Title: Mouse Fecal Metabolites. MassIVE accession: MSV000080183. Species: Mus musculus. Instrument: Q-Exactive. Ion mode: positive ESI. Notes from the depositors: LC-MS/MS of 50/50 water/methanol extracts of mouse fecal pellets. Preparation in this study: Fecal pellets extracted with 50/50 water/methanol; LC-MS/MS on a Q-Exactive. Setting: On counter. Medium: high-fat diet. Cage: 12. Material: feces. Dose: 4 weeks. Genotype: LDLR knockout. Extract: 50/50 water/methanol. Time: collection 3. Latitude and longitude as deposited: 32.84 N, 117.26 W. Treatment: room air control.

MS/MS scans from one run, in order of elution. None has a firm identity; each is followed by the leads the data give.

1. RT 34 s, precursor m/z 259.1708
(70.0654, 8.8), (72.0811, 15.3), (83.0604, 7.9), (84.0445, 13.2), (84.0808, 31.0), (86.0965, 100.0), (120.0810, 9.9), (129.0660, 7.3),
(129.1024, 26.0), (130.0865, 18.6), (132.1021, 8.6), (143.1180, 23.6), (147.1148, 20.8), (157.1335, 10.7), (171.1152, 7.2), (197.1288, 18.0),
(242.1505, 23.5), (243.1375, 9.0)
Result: Unknown.

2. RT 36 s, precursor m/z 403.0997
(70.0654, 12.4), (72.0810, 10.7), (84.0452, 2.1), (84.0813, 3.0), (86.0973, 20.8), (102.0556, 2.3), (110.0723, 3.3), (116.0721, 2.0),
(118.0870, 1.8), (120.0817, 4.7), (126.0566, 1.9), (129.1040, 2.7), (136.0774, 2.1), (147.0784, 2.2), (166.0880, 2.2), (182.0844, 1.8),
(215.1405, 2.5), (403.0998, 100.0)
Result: Low-mass fragments fit 120.0817 C8H10N+, 86.0973 C5H12N+, 84.0813 C5H10N+, 72.0810 C4H10N+, 70.0654 C4H8N+.

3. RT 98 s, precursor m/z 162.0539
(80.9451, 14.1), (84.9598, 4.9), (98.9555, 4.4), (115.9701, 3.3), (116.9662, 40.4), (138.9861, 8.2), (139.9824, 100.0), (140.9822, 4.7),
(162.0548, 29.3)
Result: Best ion formula, uncertain: C9H8NO2+. This scan alone may not settle the call. Some main peaks are unassigned, so the spectrum may be mixed.

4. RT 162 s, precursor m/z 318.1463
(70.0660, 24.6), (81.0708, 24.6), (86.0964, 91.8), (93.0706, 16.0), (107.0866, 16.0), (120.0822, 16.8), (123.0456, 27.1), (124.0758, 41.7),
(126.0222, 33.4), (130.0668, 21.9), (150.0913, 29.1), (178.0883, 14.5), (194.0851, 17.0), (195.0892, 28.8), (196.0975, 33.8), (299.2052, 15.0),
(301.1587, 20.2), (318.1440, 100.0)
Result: Low-mass fragments fit 107.0866 C8H11+, 93.0706 C7H9+, 86.0964 C5H12N+, 81.0708 C6H9+, 70.0660 C4H8N+.

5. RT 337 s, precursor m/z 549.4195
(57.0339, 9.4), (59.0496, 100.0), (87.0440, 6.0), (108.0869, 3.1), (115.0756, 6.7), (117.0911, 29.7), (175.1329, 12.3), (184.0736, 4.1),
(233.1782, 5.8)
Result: Low-mass fragments fit 87.0440 C4H7O2+, 59.0496 C3H7O+, 57.0339 C3H5O+.
